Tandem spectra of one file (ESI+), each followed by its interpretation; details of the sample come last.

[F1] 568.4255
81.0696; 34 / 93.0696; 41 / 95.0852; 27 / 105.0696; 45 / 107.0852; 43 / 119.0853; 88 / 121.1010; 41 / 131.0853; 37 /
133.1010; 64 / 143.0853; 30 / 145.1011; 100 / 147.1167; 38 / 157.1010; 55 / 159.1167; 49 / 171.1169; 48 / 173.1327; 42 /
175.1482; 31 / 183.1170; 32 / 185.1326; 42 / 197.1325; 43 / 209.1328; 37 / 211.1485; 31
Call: Tentative composition C40H55O2+. What was isolated is the M+1 isotope of that ion. Confidence 0.64. RT = 961 s

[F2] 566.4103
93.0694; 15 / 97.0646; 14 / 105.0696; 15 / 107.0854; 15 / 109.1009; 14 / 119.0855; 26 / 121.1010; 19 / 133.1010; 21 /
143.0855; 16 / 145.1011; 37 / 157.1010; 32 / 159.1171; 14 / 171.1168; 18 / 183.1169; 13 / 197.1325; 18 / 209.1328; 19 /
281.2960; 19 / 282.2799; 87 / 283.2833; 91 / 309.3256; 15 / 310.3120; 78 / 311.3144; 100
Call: Low-mass fragments fit 171.1168 C13H15+, 159.1171 C12H15+, 157.1010 C12H13+, 145.1011 C11H13+, 143.0855 C11H11+, 133.1010 C10H13+, 121.1010 C9H13+, 119.0855 C9H11+, 109.1009 C8H13+, 107.0854 C8H11+, 105.0696 C8H9+, 97.0646 C6H9O+, 93.0694 C7H9+. RT = 963 s

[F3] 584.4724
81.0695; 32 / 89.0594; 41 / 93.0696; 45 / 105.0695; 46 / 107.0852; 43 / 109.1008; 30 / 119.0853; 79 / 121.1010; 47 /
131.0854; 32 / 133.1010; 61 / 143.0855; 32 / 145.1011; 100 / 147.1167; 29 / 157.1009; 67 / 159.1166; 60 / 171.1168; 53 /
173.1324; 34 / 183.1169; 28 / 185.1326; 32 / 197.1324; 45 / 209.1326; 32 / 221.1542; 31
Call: C30H66NO9+; most likely C30H62O9 as [M+NH4]+. No structure assigned. This scan alone may not settle the call. Confidence 0.80. RT = 956 s.
Peak formulas, by exact mass: m/z 81.0695 C6H9+; m/z 89.0594 C4H9O2+; m/z 93.0696 C7H9+; m/z 105.0695 C8H9+; m/z 107.0852 C8H11+; m/z 109.1008 C8H13+; m/z 119.0853 C9H11+; m/z 121.1010 C9H13+; m/z 131.0854 C10H11+; m/z 133.1010 C10H13+; m/z 143.0855 C11H11+; m/z 145.1011 C11H13+; m/z 147.1167 C11H15+; m/z 157.1009 C12H13+; m/z 159.1166 C12H15+; m/z 171.1168 C13H15+; m/z 173.1324 C13H17+; m/z 183.1169 C14H15+; m/z 185.1326 C14H17+; m/z 197.1324 C15H17+; m/z 209.1326 C16H17+
Structure candidates for C30H62O9 [M+NH4]+, most likely first: CCCCCCCCCCCCCCOCCOCCOCCOCCOCCOCCOCCOCCO, p=41%; CCCCCCCCCCCCOCC(C)OCC(C)OCCOCCOCCOCCOCCOCCO, p=4%; not listed, p=55%

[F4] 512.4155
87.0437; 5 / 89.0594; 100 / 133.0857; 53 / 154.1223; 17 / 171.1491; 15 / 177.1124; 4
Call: [M+NH4]+ of C26H54O8; probably Dodecylheptaglycol, CCCCCCCCCCCCOCCOCCOCCOCCOCCOCCOCCO or a near isomer. Class: Organooxygen compounds. Confidence 0.70. RT = 938 s.
Peak formulas, by exact mass: m/z 87.0437 C4H7O2+; m/z 89.0594 C4H9O2+; m/z 133.0857 C6H13O3+; m/z 154.1223 C9H16NO+; m/z 177.1124 C8H17O4+
Structure candidates for C26H54O8 [M+NH4]+, most likely first: Dodecylheptaglycol, CCCCCCCCCCCCOCCOCCOCCOCCOCCOCCOCCO, p=70%; not listed, p=30%

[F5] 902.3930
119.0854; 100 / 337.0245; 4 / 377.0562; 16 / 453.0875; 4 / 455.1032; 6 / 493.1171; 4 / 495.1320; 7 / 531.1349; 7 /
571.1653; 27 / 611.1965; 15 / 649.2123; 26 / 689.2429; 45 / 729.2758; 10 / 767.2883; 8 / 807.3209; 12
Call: Tentative composition C53H62NO8P2+. Another ion of the same compound would help confirm this. Confidence 0.73. RT = 960 s.
Peak formulas, by exact mass: m/z 119.0854 C9H11+; m/z 337.0245 C18H10O5P+; m/z 377.0562 C21H14O5P+; m/z 453.0875 C27H18O5P+; m/z 455.1032 C27H20O5P+; m/z 495.1320 C23H29O8P2+; m/z 531.1349 C33H24O5P+; m/z 689.2429 C38H43O8P2+; m/z 729.2758 C44H45NO5P2+•; m/z 767.2883 C44H49O8P2+; m/z 807.3209 C47H53O8P2+

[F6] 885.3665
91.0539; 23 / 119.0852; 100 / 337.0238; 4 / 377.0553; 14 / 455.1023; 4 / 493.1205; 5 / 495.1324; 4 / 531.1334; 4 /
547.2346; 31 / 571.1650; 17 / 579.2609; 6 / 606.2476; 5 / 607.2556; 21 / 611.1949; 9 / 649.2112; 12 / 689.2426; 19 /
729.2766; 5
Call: Tentatively CC(C)(c1ccccc1)c1ccc(OP2(=O)OCC3(CO2)COP(=O)(Oc2ccc(C(C)(C)c4ccccc4)cc2C(C)(C)c2ccccc2)OC3)c(C(C)(C)c2ccccc2)c1 (C53H58O8P2, [M+H]+). Confidence 0.55. RT = 960 s.
Peak formulas, by exact mass: m/z 91.0539 C7H7+; m/z 119.0852 C9H11+; m/z 337.0238 C11H15O8P2+; m/z 493.1205 C30H22O5P+; m/z 495.1324 C23H29O8P2+; m/z 547.2346 C29H41O6P2+; m/z 579.2609 C30H45O7P2+; m/z 607.2556 C31H45O8P2+
Structure candidates for C53H58O8P2 [M+H]+, most likely first: CC(C)(c1ccccc1)c1ccc(OP2(=O)OCC3(CO2)COP(=O)(Oc2ccc(C(C)(C)c4ccccc4)cc2C(C)(C)c2ccccc2)OC3)c(C(C)(C)c2ccccc2)c1, p=55%; not listed, p=45%

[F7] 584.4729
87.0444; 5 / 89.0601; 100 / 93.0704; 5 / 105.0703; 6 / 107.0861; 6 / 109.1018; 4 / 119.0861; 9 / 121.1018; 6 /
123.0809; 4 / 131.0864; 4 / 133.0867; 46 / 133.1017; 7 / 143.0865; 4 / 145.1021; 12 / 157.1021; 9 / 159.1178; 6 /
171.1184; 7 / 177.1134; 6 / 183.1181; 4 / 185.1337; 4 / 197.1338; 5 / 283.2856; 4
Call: C30H66NO9+; most likely C30H62O9 as [M+NH4]+. No structure assigned. Class: Organooxygen compounds. This scan alone may not settle the call. Confidence 0.92. RT = 929 s.
Peak formulas, by exact mass: m/z 87.0444 C4H7O2+; m/z 89.0601 C4H9O2+; m/z 93.0704 C7H9+; m/z 105.0703 C8H9+; m/z 107.0861 C8H11+; m/z 109.1018 C8H13+; m/z 119.0861 C9H11+; m/z 121.1018 C9H13+; m/z 133.1017 C10H13+
Structure candidates for C30H62O9 [M+NH4]+, most likely first: CCCCCCCCCCCCCCOCCOCCOCCOCCOCCOCCOCCOCCO, p=41%; not listed, p=59%

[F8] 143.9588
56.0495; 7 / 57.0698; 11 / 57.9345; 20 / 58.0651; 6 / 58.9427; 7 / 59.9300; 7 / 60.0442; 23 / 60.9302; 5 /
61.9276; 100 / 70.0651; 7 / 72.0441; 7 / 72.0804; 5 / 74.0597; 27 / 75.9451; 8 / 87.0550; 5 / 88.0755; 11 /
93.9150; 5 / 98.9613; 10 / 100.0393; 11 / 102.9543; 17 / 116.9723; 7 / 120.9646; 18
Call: Likely inorganic or metal-containing ion. Confidence 0.80. RT = 942 s

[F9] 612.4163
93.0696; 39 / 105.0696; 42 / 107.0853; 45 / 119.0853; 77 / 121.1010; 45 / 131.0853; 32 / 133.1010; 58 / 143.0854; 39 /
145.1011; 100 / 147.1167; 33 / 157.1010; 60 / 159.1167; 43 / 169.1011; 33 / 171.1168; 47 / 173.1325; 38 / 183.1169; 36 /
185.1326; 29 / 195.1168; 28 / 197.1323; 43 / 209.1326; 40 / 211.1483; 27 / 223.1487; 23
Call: Low-mass fragments fit 173.1325 C13H17+, 171.1168 C13H15+, 169.1011 C13H13+, 159.1167 C12H15+, 157.1010 C12H13+, 147.1167 C11H15+, 145.1011 C11H13+, 143.0854 C11H11+, 133.1010 C10H13+, 131.0853 C10H11+, 121.1010 C9H13+, 119.0853 C9H11+, 107.0853 C8H11+, 105.0696 C8H9+, 93.0696 C7H9+. Candidate ion formulas, none certain: C39H54N3O3+ (score 0.26, explains 100%). RT = 958 s

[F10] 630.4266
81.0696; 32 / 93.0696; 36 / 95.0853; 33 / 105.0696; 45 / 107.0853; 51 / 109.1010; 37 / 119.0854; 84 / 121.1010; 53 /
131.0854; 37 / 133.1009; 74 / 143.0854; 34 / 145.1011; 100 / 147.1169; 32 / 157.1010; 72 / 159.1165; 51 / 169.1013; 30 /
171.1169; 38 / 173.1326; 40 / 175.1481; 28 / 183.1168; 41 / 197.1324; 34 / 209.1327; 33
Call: Low-mass fragments fit 173.1326 C13H17+, 171.1169 C13H15+, 169.1013 C13H13+, 159.1165 C12H15+, 157.1010 C12H13+, 147.1169 C11H15+, 145.1011 C11H13+, 143.0854 C11H11+, 133.1009 C10H13+, 131.0854 C10H11+, 121.1010 C9H13+, 119.0854 C9H11+, 109.1010 C8H13+, 107.0853 C8H11+, 105.0696 C8H9+, 95.0853 C7H11+, 93.0696 C7H9+, 81.0696 C6H9+. RT = 953 s

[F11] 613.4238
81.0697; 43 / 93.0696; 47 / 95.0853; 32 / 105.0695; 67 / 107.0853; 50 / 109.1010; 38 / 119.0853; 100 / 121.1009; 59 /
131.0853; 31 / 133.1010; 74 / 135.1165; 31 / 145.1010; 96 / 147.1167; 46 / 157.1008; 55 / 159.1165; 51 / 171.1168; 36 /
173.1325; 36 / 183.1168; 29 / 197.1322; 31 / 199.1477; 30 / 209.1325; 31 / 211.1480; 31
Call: Tentative composition C41H57O4+. Confidence 0.72. RT = 963 s.
Peak formulas, by exact mass: m/z 81.0697 C6H9+; m/z 93.0696 C7H9+; m/z 95.0853 C7H11+; m/z 105.0695 C8H9+; m/z 107.0853 C8H11+; m/z 109.1010 C8H13+; m/z 119.0853 C9H11+; m/z 121.1009 C9H13+; m/z 131.0853 C10H11+; m/z 133.1010 C10H13+; m/z 135.1165 C10H15+; m/z 145.1010 C11H13+; m/z 147.1167 C11H15+; m/z 157.1008 C12H13+; m/z 159.1165 C12H15+; m/z 171.1168 C13H15+; m/z 173.1325 C13H17+; m/z 183.1168 C14H15+; m/z 197.1322 C15H17+; m/z 199.1477 C15H19+; m/z 209.1325 C16H17+; m/z 211.1480 C16H19+

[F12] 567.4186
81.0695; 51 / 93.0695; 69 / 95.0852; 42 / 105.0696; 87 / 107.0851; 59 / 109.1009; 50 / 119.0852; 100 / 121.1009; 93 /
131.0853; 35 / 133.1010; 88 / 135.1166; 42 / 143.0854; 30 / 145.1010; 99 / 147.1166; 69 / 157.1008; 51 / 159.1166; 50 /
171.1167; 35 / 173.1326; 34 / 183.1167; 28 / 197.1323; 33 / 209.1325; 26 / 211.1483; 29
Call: C40H55O2+; most likely C40H54O2 as [M+H]+. No structure assigned. Class: Prenol lipids. Confidence 0.85. RT = 953 s.
Peak formulas, by exact mass: m/z 81.0695 C6H9+; m/z 93.0695 C7H9+; m/z 95.0852 C7H11+; m/z 105.0696 C8H9+; m/z 107.0851 C8H11+; m/z 109.1009 C8H13+; m/z 119.0852 C9H11+; m/z 121.1009 C9H13+; m/z 131.0853 C10H11+; m/z 133.1010 C10H13+; m/z 135.1166 C10H15+; m/z 143.0854 C11H11+; m/z 145.1010 C11H13+; m/z 147.1166 C11H15+; m/z 157.1008 C12H13+; m/z 159.1166 C12H15+; m/z 171.1167 C13H15+; m/z 173.1326 C13H17+; m/z 183.1167 C14H15+; m/z 197.1323 C15H17+; m/z 209.1325 C16H17+; m/z 211.1483 C16H19+
Structure candidates for C40H54O2 [M+H]+, most likely first: Diatoxanthin, CC(C#CC1=C(C)CC(O)CC1(C)C)=CC=CC(C)=CC=CC=C(C)C=CC=C(C)C=CC1=C(C)CC(O)CC1(C)C, p=11%; not listed, p=89%

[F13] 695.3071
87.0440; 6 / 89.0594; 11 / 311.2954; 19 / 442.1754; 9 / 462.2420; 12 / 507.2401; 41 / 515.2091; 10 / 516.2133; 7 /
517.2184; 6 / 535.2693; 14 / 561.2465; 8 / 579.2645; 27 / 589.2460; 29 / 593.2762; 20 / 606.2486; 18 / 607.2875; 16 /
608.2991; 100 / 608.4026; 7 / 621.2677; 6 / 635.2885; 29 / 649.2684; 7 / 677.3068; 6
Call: Low-mass fragments fit 89.0594 C4H9O2+, 87.0440 C4H7O2+. RT = 939 s

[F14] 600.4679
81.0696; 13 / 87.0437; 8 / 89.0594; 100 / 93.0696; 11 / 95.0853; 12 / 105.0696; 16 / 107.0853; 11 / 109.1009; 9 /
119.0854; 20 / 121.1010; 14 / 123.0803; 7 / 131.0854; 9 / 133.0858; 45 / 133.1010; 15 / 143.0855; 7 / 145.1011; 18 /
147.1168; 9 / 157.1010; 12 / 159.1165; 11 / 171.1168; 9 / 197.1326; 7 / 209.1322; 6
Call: [M+NH4]+ of C30H62O10; probably Polidocanol, CCCCCCCCCCCCOCCOCCOCCOCCOCCOCCOCCOCCOCCO or a near isomer. This scan alone may not settle the call. Confidence 0.74. RT = 964 s.
Peak formulas, by exact mass: m/z 81.0696 C6H9+; m/z 87.0437 C4H7O2+; m/z 89.0594 C4H9O2+; m/z 93.0696 C7H9+; m/z 95.0853 C7H11+; m/z 105.0696 C8H9+; m/z 107.0853 C8H11+; m/z 109.1009 C8H13+; m/z 119.0854 C9H11+; m/z 121.1010 C9H13+; m/z 123.0803 C8H11O+; m/z 131.0854 C10H11+; m/z 133.0858 C6H13O3+; m/z 133.1010 C10H13+; m/z 143.0855 C11H11+; m/z 145.1011 C11H13+; m/z 147.1168 C11H15+; m/z 157.1010 C12H13+; m/z 159.1165 C12H15+; m/z 171.1168 C13H15+; m/z 197.1326 C15H17+; m/z 209.1322 C16H17+
Structure candidates for C30H62O10 [M+NH4]+, most likely first: Polidocanol, CCCCCCCCCCCCOCCOCCOCCOCCOCCOCCOCCOCCOCCO, p=74%; CCCCCCCCCCCCC(O)COCCOCCOCCOCCOCCOCCOCCOCCO, p=3%; not listed, p=23%

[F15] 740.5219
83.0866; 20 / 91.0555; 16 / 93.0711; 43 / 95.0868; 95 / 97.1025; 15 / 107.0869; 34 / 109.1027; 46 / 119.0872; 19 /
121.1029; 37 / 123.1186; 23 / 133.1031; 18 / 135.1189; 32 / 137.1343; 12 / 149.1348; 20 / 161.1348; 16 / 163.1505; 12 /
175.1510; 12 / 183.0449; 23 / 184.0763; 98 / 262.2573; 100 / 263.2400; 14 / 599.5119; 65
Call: Ion formula C41H75NO8P+; adduct and structure open. RT = 934 s

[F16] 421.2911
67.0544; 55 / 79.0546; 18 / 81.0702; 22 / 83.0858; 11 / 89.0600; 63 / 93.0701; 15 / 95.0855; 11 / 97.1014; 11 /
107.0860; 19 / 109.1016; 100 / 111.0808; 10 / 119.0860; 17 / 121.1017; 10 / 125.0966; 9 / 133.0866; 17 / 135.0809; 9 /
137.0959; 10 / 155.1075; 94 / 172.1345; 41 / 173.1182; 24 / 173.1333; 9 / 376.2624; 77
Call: Low-mass fragments fit 137.0959 C9H13O+, 111.0808 C7H11O+, 109.1016 C8H13+, 107.0860 C8H11+, 97.1014 C7H13+, 95.0855 C7H11+, 93.0701 C7H9+, 89.0600 C4H9O2+, 83.0858 C6H11+, 81.0702 C6H9+, 79.0546 C6H7+, 67.0544 C5H7+. Often a marker: 89.0600 (polyethylene glycol unit); isomers are possible. RT = 949 s

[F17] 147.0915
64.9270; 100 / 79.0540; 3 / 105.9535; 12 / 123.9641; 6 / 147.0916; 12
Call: Tentative composition C9H11N2+. The call may need more than this one scan. Much of the strong signal is not assigned to this ion. RT = 941 s

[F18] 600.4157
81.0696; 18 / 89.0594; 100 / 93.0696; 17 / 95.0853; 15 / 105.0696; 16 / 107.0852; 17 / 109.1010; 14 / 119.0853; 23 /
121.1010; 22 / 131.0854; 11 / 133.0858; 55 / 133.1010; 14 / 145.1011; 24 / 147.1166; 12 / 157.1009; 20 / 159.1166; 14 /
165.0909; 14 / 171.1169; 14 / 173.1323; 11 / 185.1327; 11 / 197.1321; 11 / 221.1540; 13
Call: Tentative composition C40H55O4+. What was isolated is the M+1 isotope of that ion. Confidence 0.61. RT = 956 s

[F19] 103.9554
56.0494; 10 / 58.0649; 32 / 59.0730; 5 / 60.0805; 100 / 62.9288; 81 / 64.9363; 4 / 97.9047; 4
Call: Not annotated. RT = 936 s

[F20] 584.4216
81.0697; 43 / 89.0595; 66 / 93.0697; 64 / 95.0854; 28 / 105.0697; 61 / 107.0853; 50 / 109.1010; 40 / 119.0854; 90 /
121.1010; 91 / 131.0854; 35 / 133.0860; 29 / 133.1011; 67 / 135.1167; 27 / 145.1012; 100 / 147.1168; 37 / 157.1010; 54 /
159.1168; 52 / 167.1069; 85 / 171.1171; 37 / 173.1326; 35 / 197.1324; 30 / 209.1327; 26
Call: Low-mass fragments fit 173.1326 C13H17+, 171.1171 C13H15+, 167.1069 C10H15O2+, 159.1168 C12H15+, 157.1010 C12H13+, 147.1168 C11H15+, 145.1012 C11H13+, 135.1167 C10H15+, 133.1011 C10H13+, 133.0860 C6H13O3+, 131.0854 C10H11+, 121.1010 C9H13+, 119.0854 C9H11+, 109.1010 C8H13+, 107.0853 C8H11+, 105.0697 C8H9+, 95.0854 C7H11+, 93.0697 C7H9+, 89.0595 C4H9O2+, 81.0697 C6H9+. Often a marker: 133.0860 (polyethylene glycol unit), 89.0595 (polyethylene glycol unit); isomers are possible. RT = 952 s

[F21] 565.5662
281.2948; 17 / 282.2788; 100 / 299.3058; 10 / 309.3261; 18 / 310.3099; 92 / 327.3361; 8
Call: [M+H]+ of C36H72N2O2; probably N-[2-(hexadecanoylamino)ethyl]octadecanamide, CCCCCCCCCCCCCCCCCC(=O)NCCNC(=O)CCCCCCCCCCCCCCC or a near isomer. Class: Fatty Acyls. Confidence 0.73. RT = 954 s.
Peak formulas, by exact mass: m/z 281.2948 C18H37N2+; m/z 282.2788 C18H36NO+; m/z 299.3058 C18H39N2O+; m/z 309.3261 C20H41N2+; m/z 310.3099 C20H40NO+; m/z 327.3361 C20H43N2O+
Structure candidates for C36H72N2O2 [M+H]+, most likely first: N-[2-(hexadecanoylamino)ethyl]octadecanamide, CCCCCCCCCCCCCCCCCC(=O)NCCNC(=O)CCCCCCCCCCCCCCC, p=73%; not listed, p=27%

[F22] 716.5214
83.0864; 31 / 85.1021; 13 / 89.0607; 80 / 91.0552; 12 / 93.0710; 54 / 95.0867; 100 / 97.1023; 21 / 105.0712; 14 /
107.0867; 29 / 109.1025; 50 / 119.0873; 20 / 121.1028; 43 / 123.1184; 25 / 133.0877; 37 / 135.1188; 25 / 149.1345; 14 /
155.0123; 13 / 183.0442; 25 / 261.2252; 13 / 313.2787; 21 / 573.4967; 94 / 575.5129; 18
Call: Tentative composition C39H75NO8P+. RT = 943 s

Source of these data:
Organism: Piper
Mass spectrometer: Orbitrap ID-X
Preparation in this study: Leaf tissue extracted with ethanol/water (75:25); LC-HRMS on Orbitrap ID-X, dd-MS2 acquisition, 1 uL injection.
Extract: ethanol/water 75:25
Method: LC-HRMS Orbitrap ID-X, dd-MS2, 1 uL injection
Material: leaf
Study: Piper Plants LC-HRMS Screening
Accession: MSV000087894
